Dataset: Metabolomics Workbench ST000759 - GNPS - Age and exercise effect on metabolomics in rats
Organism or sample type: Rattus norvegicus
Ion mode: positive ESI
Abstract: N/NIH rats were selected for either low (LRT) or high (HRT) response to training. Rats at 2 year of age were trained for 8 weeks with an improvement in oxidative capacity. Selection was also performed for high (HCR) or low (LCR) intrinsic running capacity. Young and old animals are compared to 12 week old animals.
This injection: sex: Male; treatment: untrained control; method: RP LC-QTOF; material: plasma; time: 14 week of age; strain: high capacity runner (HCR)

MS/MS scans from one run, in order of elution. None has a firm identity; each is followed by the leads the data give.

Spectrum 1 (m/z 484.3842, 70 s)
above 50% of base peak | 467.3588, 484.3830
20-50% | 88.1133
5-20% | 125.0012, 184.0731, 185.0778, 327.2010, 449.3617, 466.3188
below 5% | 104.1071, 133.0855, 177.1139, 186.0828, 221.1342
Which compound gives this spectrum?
Neutral losses: NH3 to 467.3588. Low-mass fragments fit 104.1071 C5H14NO+, 88.1133 C5H14N+.

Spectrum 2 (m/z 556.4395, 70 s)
above 50% of base peak | 556.4409 [C28H62NO9+ precursor]
20-50% | 371.2284 [C16H35O9+]
5-20% | 133.0864 [C6H13O3+], 184.0723 [C9H12O4+•], 496.1693, 539.4145 [C28H59O9+], 544.3500, 545.3344, 546.3447
below 5% | 89.0589 [C4H9O2+], 100.1108, 104.1078, 177.1094, 327.2033 [C14H31O8+]
Identity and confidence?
Likely formula C28H58O9 ([M+NH4]+, ion C28H62NO9+).
Candidates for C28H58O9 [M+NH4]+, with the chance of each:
- Octaethylene glycol monododecyl ether, CCCCCCCCCCCCOCCOCCOCCOCCOCCOCCOCCOCCO 0.47
- none of these 0.53

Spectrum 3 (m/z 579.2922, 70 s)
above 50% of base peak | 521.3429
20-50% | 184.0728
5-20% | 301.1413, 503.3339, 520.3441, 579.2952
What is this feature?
Tentative composition C32H44NaO8+. Another ion of the same compound would help confirm this. Some main peaks are unassigned, so the spectrum may be mixed.

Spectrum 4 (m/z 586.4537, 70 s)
above 50% of base peak | 586.4515 [C29H64NO10+ precursor]
5-20% | 133.0861 [C6H13O3+], 415.2531 [C18H39O10+], 569.4204
below 5% | 89.0602 [C4H9O2+], 104.1069, 177.1107, 221.1274, 274.2758 [C16H36NO2+], 371.2368, 504.2977, 527.2315, 566.3133, 569.3674
Best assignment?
Tentative composition C29H64NO10+. The call may need more than this one scan.
Candidates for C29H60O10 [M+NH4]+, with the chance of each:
- CCOC(C)COC(C)COC(C)COC(C)COC(C)COC(C)COC(C)COC(C)COC(C)CO 0.15
- CCOCC(C)OCC(C)OCC(C)OCC(C)OCC(C)OCC(C)OCC(C)OCC(C)OCC(C)O 0.09
- none of these 0.76

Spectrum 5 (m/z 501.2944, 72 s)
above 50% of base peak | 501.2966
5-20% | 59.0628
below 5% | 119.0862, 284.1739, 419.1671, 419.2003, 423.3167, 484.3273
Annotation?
Tentative composition C24H47NaO7P+. Another ion of the same compound would help confirm this.

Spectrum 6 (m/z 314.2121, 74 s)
above 50% of base peak | 119.0860 [C9H11+]
20-50% | 314.2122 [C20H28NO2+ precursor]
5-20% | 249.1626 [C19H21+], 279.1748 [C20H23O+], 279.2321, 297.2438
below 5% | 91.0554 [C7H7+], 261.1634 [C20H21+]
What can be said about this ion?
Likely formula C20H24O2 ([M+NH4]+, ion C20H28NO2+).

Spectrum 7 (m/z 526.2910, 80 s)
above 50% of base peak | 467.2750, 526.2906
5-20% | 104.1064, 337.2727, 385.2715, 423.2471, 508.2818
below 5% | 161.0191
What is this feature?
Neutral losses: H2O to 508.2818, C2H8NO4P to 385.2715. Low-mass fragments fit 104.1064 C5H14NO+.

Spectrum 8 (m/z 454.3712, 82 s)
above 50% of base peak | 283.1749 [C12H27O7+], 454.3734 [C23H52NO7+ precursor]
20-50% | 437.3466 [C23H49O7+]
5-20% | 89.0607 [C4H9O2+], 133.0857 [C6H13O3+], 177.1104, 313.2754
below 5% | 100.1120, 287.1672
What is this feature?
[M+NH4]+ of C23H48O7; a weak lead is CCCCCCCCCCCOCCOCCOCCOCCOCCOCCO or something close to it. Class: Organooxygen compounds.
Candidates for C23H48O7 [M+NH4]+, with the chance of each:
- CCCCCCCCCCCOCCOCCOCCOCCOCCOCCO 0.39
- CCCCCCCCCC(C)OCCOCCOCCOCCOCCOCCO (in silico) 0.03
- none of these 0.58

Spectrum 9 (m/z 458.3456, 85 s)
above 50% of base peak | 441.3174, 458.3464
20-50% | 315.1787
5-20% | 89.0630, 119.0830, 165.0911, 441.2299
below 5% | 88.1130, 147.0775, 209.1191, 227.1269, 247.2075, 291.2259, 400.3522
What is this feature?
Neutral losses: NH3 to 441.3174. Low-mass fragments fit 88.1130 C5H14N+.

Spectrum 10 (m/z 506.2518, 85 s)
above 50% of base peak | 489.2292 [C30H33O6+]
20-50% | 506.2550 [C30H36NO6+ precursor]
5-20% | 105.0704 [C8H9+], 249.1117 [C14H17O4+], 369.1695 [C22H25O5+]
below 5% | 383.1496 [C22H23O6+]
Best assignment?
Tentative composition C30H36NO6+.

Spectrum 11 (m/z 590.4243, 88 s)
above 50% of base peak | 590.4276 [C31H60NO9+ precursor]
20-50% | 573.3970 [C31H57O9+]
5-20% | 531.2460
below 5% | 102.1262, 133.0858, 177.1096, 247.2005, 291.2278, 335.2529, 415.2057, 447.2593 [C22H39O9+], 487.2128, 491.2230, 529.3756 [C29H53O8+]
What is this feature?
Tentatively CCCCCCCCCc1ccc(OCCOCCOCCOCCOCCOCCOCCOCCO)cc1 (C31H56O9, [M+NH4]+). This scan alone may not settle the call.
Candidates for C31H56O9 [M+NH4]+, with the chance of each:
- CCCCCCCCCc1ccc(OCCOCCOCCOCCOCCOCCOCCOCCO)cc1 0.56
- CCCCC(CCCC)c1ccc(OCCOCCOCCOCCOCCOCCOCCOCCO)cc1 0.03
- none of these 0.41

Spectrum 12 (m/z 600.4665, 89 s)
above 50% of base peak | 600.4686 [C30H66NO10+ precursor]
20-50% | 415.2538 [C18H39O10+]
5-20% | 133.0853 [C6H13O3+], 177.1112 [C8H17O4+], 518.3226, 583.4418 [C30H63O10+]
below 5% | 89.0600 [C4H9O2+], 221.1381 [C10H21O5+], 327.2029 [C14H31O8+], 371.2272 [C16H35O9+], 459.2502
Which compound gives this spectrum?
[M+NH4]+ of C30H62O10; a weak lead is Polidocanol, CCCCCCCCCCCCOCCOCCOCCOCCOCCOCCOCCOCCOCCO or something close to it. Class: Organooxygen compounds.
Candidates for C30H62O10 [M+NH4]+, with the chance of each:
- Polidocanol, CCCCCCCCCCCCOCCOCCOCCOCCOCCOCCOCCOCCOCCO 0.66
- CCCCCCCCCCC(C)OCCOCCOCCOCCOCCOCCOCCOCCOCCO (in silico) 0.03
- none of these 0.31

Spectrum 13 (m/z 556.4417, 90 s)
above 50% of base peak | 371.2273 [C16H35O9+], 556.4399 [C28H62NO9+ precursor]
5-20% | 89.0604 [C4H9O2+], 133.0855 [C6H13O3+], 177.1115 [C8H17O4+], 498.3446, 539.4132 [C28H59O9+]
below 5% | 221.1375 [C10H21O5+], 327.2007 [C14H31O8+], 526.3025
Identity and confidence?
[M+NH4]+ of C28H58O9; a weak lead is Octaethylene glycol monododecyl ether, CCCCCCCCCCCCOCCOCCOCCOCCOCCOCCOCCOCCO or something close to it. Class: Organooxygen compounds.
Candidates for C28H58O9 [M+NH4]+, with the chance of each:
- Octaethylene glycol monododecyl ether, CCCCCCCCCCCCOCCOCCOCCOCCOCCOCCOCCOCCO 0.41
- none of these 0.59

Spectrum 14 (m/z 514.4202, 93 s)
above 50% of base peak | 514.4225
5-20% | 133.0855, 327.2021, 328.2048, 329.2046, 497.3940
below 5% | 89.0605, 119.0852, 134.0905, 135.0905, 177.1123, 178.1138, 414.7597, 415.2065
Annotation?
Neutral losses: NH3 to 497.3940. Low-mass fragments fit 119.0852 C9H11+, 89.0605 C4H9O2+.

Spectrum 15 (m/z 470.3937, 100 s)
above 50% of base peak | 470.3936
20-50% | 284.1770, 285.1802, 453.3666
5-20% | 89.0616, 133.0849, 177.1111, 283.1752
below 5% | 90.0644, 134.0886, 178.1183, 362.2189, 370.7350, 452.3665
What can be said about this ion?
Tentative composition C24H54NO7+. The selected precursor is its M+2 isotope peak.

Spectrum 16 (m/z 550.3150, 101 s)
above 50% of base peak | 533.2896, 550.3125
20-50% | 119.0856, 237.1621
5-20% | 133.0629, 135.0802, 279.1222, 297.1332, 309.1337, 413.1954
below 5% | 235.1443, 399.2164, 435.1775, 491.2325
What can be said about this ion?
Ranked ion formulas (unconfirmed): C25H48N3O8S+ (100% of fragment height). Neutral losses: NH3 to 533.2896. Low-mass fragments fit 119.0856 C9H11+.

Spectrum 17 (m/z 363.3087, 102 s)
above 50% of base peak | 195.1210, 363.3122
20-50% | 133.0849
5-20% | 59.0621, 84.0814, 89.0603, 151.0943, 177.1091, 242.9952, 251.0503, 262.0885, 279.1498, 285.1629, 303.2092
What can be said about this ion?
Tentative composition C20H43O5+. The call may need more than this one scan.

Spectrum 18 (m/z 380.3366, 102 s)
above 50% of base peak | 195.1223 [C8H19O5+], 363.3105 [C20H43O5+]
20-50% | 380.3374 [C20H46NO5+ precursor]
5-20% | 89.0607, 133.0856, 177.1107
below 5% | 151.0954 [C6H15O4+]
Which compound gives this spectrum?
[M+NH4]+ of C20H42O5; probably 3,6,9,12-Tetraoxatetracosan-1-ol, CCCCCCCCCCCCOCCOCCOCCOCCO or a near isomer. Class: Organooxygen compounds.
Candidates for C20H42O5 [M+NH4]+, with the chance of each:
- 3,6,9,12-Tetraoxatetracosan-1-ol, CCCCCCCCCCCCOCCOCCOCCOCCO 0.79
- 2-[2-[2-[2-(3-methylundecoxy)ethoxy]ethoxy]ethoxy]ethanol, CCCCCCCCC(C)CCOCCOCCOCCOCCO 0.04
- none of these 0.17

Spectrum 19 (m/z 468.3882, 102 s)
above 50% of base peak | 283.1751 [C12H27O7+], 468.3899 [C24H54NO7+ precursor]
20-50% | 451.3624 [C24H51O7+]
5-20% | 89.0607, 133.0856, 177.1114
Identity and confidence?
[M+NH4]+ of C24H50O7; a weak lead is Hexaethylene glycol monododecyl ether, CCCCCCCCCCCCOCCOCCOCCOCCOCCOCCO or something close to it. Class: Organooxygen compounds.
Candidates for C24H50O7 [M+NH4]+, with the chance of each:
- Hexaethylene glycol monododecyl ether, CCCCCCCCCCCCOCCOCCOCCOCCOCCOCCO 0.27
- CCCCCCCCCCC(C)OCCOCCOCCOCCOCCOCCO (in silico) 0.04
- CCCCCCCC(CCCC)OCCOCCOCCOCCOCCOCCO 0.03
- none of these 0.66

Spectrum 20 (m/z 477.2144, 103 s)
above 50% of base peak | 229.0019 [C5H11O6P2+], 435.1692 [C19H33O7P2+], 477.2148 [C22H39O7P2+ precursor]
20-50% | 183.0406
5-20% | 117.0113, 165.0314 [C5H10O4P+], 379.1066 [C15H25O7P2+]
below 5% | 147.0219
Identity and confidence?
Tentative composition C22H39O7P2+. Class: Benzene and substituted derivatives.

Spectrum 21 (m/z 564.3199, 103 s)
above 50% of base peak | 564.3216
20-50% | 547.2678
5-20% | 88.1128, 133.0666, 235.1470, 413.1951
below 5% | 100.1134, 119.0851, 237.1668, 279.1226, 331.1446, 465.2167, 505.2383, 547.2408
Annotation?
Low-mass fragments fit 119.0851 C9H11+, 88.1128 C5H14N+.

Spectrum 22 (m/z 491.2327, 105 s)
above 50% of base peak | 435.1697 [C19H33O7P2+]
20-50% | 229.0020 [C5H11O6P2+], 491.2343 [C23H41O7P2+ precursor]
5-20% | 165.0308 [C5H10O4P+], 183.0417, 379.1075 [C15H25O7P2+]
What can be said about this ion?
Tentative composition C23H41O7P2+. Class: Benzene and substituted derivatives.

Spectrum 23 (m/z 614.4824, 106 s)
above 50% of base peak | 415.2530 [C18H39O10+], 614.4811 [C31H68NO10+ precursor]
5-20% | 89.0607 [C4H9O2+], 133.0859 [C6H13O3+], 177.1121 [C8H17O4+], 597.4565 [C31H65O10+]
below 5% | 221.1373 [C10H21O5+], 371.2272 [C16H35O9+]
Which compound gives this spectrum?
Likely formula C31H64O10 ([M+NH4]+, ion C31H68NO10+).
Candidates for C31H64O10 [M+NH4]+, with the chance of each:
- CCCCCCCCCCCCCOCCOCCOCCOCCOCCOCCOCCOCCOCCO 0.05
- CCCCCCCC(CCCCC)OCCOCCOCCOCCOCCOCCOCCOCCOCCO 0.05
- CCCCCCCCCCCC(C)OCCOCCOCCOCCOCCOCCOCCOCCOCCO (in silico) 0.03
- none of these 0.87

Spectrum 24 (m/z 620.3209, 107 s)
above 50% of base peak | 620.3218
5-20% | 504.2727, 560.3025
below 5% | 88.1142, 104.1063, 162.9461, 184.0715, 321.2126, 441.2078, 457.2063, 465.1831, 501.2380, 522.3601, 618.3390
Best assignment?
Neutral losses: C2H4O2 to 560.3025. Low-mass fragments fit 104.1063 C5H14NO+.

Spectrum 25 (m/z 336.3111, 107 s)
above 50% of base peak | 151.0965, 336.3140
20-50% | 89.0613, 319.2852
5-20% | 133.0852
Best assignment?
Neutral losses: NH3 to 319.2852.

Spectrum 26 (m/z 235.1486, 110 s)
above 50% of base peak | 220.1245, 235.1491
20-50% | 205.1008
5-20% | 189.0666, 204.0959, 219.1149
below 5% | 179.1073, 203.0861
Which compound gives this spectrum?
Ranked ion formulas (unconfirmed): C18H19+ (43% of fragment height).

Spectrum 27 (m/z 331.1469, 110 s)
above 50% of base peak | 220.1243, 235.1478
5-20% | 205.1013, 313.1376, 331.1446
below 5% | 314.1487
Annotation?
Ranked ion formulas (unconfirmed): C18H23N2O2S+ (75% of fragment height). Neutral losses: H2O to 313.1376.

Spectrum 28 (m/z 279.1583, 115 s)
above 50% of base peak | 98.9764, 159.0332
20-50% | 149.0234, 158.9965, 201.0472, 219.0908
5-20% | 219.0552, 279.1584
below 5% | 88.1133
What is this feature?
Likely calcium adduct ion: CaC10H27N2O4+.

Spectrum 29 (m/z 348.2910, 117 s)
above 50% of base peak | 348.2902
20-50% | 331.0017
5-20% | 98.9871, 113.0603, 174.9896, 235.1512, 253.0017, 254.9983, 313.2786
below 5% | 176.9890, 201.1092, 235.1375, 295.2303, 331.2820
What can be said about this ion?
Low-mass fragments fit 113.0603 C6H9O2+.
